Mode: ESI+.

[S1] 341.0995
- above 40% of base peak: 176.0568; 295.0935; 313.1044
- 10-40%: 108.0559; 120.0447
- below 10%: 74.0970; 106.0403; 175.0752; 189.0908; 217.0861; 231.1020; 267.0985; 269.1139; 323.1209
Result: Tentatively Nc1nc2ncc(CN(C=O)c3ccc(C(=O)O)cc3)nc2c(=O)[nH]1 (C15H12N6O4, [M+H]+). Retention 149 s.
Structure candidates for C15H12N6O4 [M+H]+, most likely first: Nc1nc2ncc(CN(C=O)c3ccc(C(=O)O)cc3)nc2c(=O)[nH]1 52%; Nc1nc2ncc(CNc3ccc(C(=O)C(=O)O)cc3)nc2c(=O)[nH]1 5%; none of these 43%
Peak formulas, by exact mass: 313.1044: C14H13N6O3+; 176.0568: C7H6N5O+; 175.0752: C11H11O2+; 120.0447: C7H6NO+; 108.0559: C5H6N3+; 106.0403: C5H4N3+

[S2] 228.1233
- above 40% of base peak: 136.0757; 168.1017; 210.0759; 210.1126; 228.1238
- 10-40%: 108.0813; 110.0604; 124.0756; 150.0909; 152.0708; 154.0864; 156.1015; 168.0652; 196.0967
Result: Likely formula C11H17NO4 ([M+H]+, ion C11H18NO4+). Retention 149 s.
Peak formulas, by exact mass: 228.1238: precursor; 210.1126: C11H16NO3+; 196.0967: C10H14NO3+; 168.1017: C9H14NO2+; 168.0652: C8H10NO3+; 156.1015: C8H14NO2+; 154.0864: C8H12NO2+; 152.0708: C8H10NO2+; 150.0909: C9H12NO+; 136.0757: C8H10NO+; 124.0756: C7H10NO+; 110.0604: C6H8NO+; 108.0813: C7H10N+

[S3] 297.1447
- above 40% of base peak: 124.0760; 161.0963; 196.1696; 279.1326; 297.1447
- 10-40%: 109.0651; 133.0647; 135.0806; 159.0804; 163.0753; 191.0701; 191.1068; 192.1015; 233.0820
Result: Tentative composition C14H21N2O5+. This ion alone may not settle the call. Retention 151 s.
Peak formulas, by exact mass: 297.1447: precursor; 233.0820: C13H13O4+; 192.1015: C11H14NO2+; 191.1068: C12H15O2+; 191.0701: C11H11O3+; 163.0753: C10H11O2+; 161.0963: C11H13O+; 159.0804: C11H11O+; 135.0806: C9H11O+; 133.0647: C9H9O+; 124.0760: C7H10NO+; 109.0651: C7H9O+

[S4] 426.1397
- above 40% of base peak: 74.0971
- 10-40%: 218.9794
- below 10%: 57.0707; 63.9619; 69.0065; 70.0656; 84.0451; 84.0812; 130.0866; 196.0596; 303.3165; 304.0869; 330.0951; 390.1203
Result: By mass alone: 130.0866 C6H12NO2+, 84.0812 C5H10N+, 74.0971 C4H12N+, 70.0656 C4H8N+. No formula scored well. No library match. Retention 151 s.

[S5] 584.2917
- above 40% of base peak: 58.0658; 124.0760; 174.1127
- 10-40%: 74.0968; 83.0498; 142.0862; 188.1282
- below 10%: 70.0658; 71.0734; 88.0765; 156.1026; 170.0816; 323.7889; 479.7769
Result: By mass alone: 174.1127 C8H16NO3+, 156.1026 C8H14NO2+, 124.0760 C7H10NO+, 83.0498 C5H7O+, 74.0968 C4H12N+. No formula scored well. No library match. Retention 152 s.

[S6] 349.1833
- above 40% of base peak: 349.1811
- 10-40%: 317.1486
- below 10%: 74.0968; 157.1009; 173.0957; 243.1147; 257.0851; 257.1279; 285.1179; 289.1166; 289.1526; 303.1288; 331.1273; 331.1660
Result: By mass alone: 74.0968 C4H12N+. No formula scored well. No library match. Retention 153 s.

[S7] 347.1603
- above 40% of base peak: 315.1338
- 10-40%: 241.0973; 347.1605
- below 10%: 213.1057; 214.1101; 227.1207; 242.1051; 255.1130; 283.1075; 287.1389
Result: Ion formula C18H23N2O5+; adduct and structure open. Retention 153 s.

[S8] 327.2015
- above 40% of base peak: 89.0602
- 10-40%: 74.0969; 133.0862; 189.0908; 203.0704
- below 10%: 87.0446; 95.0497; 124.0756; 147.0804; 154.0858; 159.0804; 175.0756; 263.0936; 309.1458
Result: Tentatively heptaethylene glycol, OCCOCCOCCOCCOCCOCCOCCO (C14H30O8, [M+H]+). Class: Organooxygen compounds. Retention 153 s.
Structure candidates for C14H30O8 [M+H]+, most likely first: heptaethylene glycol, OCCOCCOCCOCCOCCOCCOCCO 62%; none of these 38%
Peak formulas, by exact mass: 175.0756: C11H11O2+; 159.0804: C11H11O+; 147.0804: C10H11O+; 133.0862: C6H13O3+; 95.0497: C6H7O+; 89.0602: C4H9O2+; 87.0446: C4H7O2+

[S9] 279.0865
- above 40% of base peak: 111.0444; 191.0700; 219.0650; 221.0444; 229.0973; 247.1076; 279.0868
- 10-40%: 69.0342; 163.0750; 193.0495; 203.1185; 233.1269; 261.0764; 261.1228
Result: Mass differences fit H2O to 261.0764, C2H4O2 to 219.0650. By mass alone: 111.0444 C6H7O2+, 69.0342 C4H5O+. No formula scored well. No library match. Retention 154 s.

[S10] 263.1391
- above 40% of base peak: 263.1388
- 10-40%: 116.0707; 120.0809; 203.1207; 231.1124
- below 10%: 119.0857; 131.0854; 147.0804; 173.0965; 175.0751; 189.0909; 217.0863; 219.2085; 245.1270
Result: Tentative composition C14H19N2O3+. Retention 155 s.
Structure candidates for C14H18N2O3 [M+H]+, most likely first: Reposal, CCC1(C2=CC3CCC(C2)C3)C(=O)NC(=O)NC1=O 9%; Methohexital, C=CCC1(C(C)C#CCC)C(=O)NC(=O)N(C)C1=O 4%; none of these 87%
Peak formulas, by exact mass: 263.1388: precursor; 217.0863: C13H13O3+; 189.0909: C12H13O2+; 175.0751: C11H11O2+; 173.0965: C12H13O+; 147.0804: C10H11O+; 131.0854: C10H11+; 120.0809: C8H10N+; 119.0857: C9H11+; 116.0707: C5H10NO2+

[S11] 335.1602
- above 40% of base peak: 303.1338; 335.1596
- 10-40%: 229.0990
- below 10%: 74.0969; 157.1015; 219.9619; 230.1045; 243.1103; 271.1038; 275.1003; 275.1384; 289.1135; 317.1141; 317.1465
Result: Ion formula C17H23N2O5+; adduct and structure open. This ion alone may not settle the call. Retention 155 s.

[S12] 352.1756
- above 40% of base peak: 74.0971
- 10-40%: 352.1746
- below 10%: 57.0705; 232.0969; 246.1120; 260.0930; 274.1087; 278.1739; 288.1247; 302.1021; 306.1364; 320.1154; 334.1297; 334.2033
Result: Tentative composition C18H26NO6+. This scan alone may not settle the call. Retention 156 s.
Structure candidates for C18H25NO6 [M+H]+, most likely first: Retrorsine, CC=C1CC(C)C(O)(CO)C(=O)OCC2=CCN3CCC(OC1=O)C23 8%; Anacrotine, CC=C1CC(C)C(C)(O)C(=O)OCC2=CCN3CC(O)C(OC1=O)C23 6%; Senecionine N-oxide, CC=C1CC(C)C(C)(O)C(=O)OCC2=CC[N+]3([O-])CCC(OC1=O)C23 3%; CCCN1c2cc(OC)c(OC)cc2C(O)=C(CC(=O)OCC)C1O 3%; none of these 80%
Peak formulas, by exact mass: 352.1746: precursor; 288.1247: C16H18NO4+; 274.1087: C15H16NO4+; 232.0969: C13H14NO3+; 74.0971: C4H12N+; 57.0705: C4H9+

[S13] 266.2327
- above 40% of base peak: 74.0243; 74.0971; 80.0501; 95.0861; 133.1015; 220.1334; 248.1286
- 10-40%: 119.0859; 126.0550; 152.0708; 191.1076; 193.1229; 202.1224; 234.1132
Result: By mass alone: 74.0971 C4H12N+. No formula scored well. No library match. Retention 156 s.

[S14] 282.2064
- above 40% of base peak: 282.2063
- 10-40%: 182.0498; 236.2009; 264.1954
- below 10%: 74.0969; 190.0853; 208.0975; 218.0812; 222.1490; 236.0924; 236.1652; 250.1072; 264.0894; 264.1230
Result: Ion formula C16H28NO3+; adduct and structure open. Retention 157 s.

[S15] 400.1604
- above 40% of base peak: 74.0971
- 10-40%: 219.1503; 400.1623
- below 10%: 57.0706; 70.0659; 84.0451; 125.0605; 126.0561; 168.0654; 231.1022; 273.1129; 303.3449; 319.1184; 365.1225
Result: Tentative composition C18H26NO9+. Retention 159 s.
Peak formulas, by exact mass: 400.1623: precursor; 319.1184: C17H19O6+; 273.1129: C16H17O4+; 231.1022: C14H15O3+; 168.0654: C8H10NO3+; 126.0561: C6H8NO2+; 125.0605: C7H9O2+; 84.0451: C4H6NO+; 74.0971: C4H12N+; 70.0659: C4H8N+; 57.0706: C4H9+

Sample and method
Source given for the study: environmental samples
MS platform: Q Exactive HF
Preparation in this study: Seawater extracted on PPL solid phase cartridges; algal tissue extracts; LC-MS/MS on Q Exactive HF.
Setting: kelp forest site 2
Material: seawater dissolved organic matter
Extract: PPL solid phase extraction
Water position: Mid_water
Study: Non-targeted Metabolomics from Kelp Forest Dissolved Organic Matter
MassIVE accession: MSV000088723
